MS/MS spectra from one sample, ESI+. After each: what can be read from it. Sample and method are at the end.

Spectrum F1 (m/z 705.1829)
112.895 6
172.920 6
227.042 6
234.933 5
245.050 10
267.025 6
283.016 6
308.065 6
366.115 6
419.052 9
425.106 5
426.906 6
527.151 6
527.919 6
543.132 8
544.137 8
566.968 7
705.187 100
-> Ion formula probably C27H38NaO20+. This scan alone may not settle the call. tR 89 s.
Peak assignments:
234.933 C3NaO11+
245.050 C6H13O10+
267.025 C13H8NaO5+
366.115 C14H22O11+•
419.052 C8H19O19+
543.132 C21H28NaO15+
544.137 C21H29NaO15+•
705.187 precursor

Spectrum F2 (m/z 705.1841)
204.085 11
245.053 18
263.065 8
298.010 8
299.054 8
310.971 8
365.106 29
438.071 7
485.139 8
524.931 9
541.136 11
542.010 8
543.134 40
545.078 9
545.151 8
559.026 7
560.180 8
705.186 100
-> Ion formula probably C27H38NaO20+. This scan alone may not settle the call. tR 90 s.

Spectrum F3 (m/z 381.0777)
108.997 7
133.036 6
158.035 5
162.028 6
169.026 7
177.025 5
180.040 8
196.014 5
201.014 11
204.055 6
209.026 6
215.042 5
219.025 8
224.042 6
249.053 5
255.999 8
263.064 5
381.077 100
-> Ion formula probably C15H18NaO10+. This scan alone may not settle the call. tR 90 s.

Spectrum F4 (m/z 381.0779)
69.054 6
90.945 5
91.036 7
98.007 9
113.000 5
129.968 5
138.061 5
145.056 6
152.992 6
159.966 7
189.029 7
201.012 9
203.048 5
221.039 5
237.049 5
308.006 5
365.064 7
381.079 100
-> Ion formula probably C15H18NaO10+. This scan alone may not settle the call. tR 91 s.

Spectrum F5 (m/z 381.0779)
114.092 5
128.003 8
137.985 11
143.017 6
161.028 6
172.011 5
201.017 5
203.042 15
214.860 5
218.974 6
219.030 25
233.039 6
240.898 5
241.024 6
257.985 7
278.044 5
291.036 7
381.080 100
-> Ion formula probably C15H18NaO10+. This scan alone may not settle the call. tR 91 s.

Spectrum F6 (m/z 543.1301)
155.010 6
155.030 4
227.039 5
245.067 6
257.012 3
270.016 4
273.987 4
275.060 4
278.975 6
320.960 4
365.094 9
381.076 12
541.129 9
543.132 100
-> Ion formula probably C21H28NaO15+. This scan alone may not settle the call. tR 93 s.
Peak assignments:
227.039 C6H11O9+
257.012 C4H10NaO11+
275.060 C7H15O11+
365.094 C10H21O14+
543.132 precursor

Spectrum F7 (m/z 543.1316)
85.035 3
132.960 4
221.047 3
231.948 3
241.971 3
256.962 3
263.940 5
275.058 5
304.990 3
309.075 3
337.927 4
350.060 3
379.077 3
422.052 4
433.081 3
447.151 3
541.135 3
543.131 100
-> Ion formula probably C21H28NaO15+. This scan alone may not settle the call. tR 93 s.

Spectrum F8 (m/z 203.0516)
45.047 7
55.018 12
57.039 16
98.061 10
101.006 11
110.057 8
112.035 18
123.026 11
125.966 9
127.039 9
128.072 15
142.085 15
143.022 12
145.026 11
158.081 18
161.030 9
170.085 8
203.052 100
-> No annotation. tR 93 s.

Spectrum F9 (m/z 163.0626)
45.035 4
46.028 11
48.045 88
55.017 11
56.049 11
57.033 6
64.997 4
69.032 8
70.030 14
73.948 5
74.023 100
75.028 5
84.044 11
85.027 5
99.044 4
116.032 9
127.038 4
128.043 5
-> Low-mass fragments fit 84.044 C4H6NO+, 57.033 C3H5O+, 56.049 C3H6N+, 55.017 C3H3O+. tR 94 s.

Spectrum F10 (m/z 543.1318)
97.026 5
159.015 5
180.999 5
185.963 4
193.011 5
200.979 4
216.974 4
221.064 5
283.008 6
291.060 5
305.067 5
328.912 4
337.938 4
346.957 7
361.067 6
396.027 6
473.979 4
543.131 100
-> Ion formula probably C21H28NaO15+. This scan alone may not settle the call. tR 94 s.
Peak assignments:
97.026 C3H6NaO2+
180.999 C4H5O8+
193.011 C7H6NaO5+
221.064 C6H14NaO7+
283.008 C11H7O9+
305.067 C15H13O7+
543.131 precursor

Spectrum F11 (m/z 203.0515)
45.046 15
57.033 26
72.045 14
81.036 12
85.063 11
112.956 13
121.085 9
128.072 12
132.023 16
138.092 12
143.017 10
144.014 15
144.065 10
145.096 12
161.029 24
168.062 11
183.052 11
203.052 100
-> Ion formula probably C6H12NaO6+. This scan alone may not settle the call. Some main peaks are unassigned, so the spectrum may be mixed. tR 94 s.

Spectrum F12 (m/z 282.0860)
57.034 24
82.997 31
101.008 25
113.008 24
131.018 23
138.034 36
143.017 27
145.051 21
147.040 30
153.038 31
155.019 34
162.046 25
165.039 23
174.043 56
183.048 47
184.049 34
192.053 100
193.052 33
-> Low-mass fragments fit 145.051 C7H5N4+, 57.034 C3H5O+. tR 96 s.

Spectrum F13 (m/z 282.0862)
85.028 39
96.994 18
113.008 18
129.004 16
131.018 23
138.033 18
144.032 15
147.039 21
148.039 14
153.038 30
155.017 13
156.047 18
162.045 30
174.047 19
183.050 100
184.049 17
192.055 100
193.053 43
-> Ion formula probably C15H12N3O3+. Some main peaks are unassigned, so the spectrum may be mixed. tR 96 s.

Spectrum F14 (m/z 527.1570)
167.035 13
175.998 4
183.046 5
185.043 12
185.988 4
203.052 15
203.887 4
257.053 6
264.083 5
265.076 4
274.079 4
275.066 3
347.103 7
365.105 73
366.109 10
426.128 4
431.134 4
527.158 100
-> Likely formula C18H32O16 ([M+Na]+, ion C18H32NaO16+). Likely class: Organooxygen compounds. tR 97 s.
Possible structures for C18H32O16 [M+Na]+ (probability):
Melezitose, OCC1OC(OC2C(O)C(CO)OC2(CO)OC2OC(CO)C(O)C(O)C2O)C(O)C(O)C1O: 0.15
other: 0.85
Peak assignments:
185.043 C6H10NaO5+
203.052 C6H12NaO6+
365.105 C12H22NaO11+
527.158 precursor

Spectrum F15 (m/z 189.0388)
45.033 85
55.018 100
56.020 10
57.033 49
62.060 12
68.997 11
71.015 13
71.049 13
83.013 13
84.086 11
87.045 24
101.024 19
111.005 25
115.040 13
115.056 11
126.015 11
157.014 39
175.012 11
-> Likely formula C7H8O6 ([M+H]+, ion C7H9O6+). tR 99 s.
Possible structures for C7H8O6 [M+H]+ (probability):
5-(1-hydroxy-2-methoxyethyl)oxolane-2,3,4-trione, COCC(O)C1OC(=O)C(=O)C1=O: 0.05
COC1=C(O)C(=O)OC1C(=O)CO (in silico): 0.04
COC(=O)C1OC(=O)C(O)=C1OC (in silico): 0.04
other: 0.87
Peak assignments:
45.033 C2H5O+
55.018 C3H3O+
57.033 C3H5O+
68.997 C3HO2+
71.049 C4H7O+
83.013 C4H3O2+
87.045 C4H7O2+
101.024 C4H5O3+ loss of C3H4O3
115.040 C5H7O3+ loss of C2H2O3
157.014 C6H5O5+ loss of CH4O

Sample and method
Instrument: Bruker Daltonics maXis series
Method: concentrated injection, positive mode
Run type: pooled QC
Study: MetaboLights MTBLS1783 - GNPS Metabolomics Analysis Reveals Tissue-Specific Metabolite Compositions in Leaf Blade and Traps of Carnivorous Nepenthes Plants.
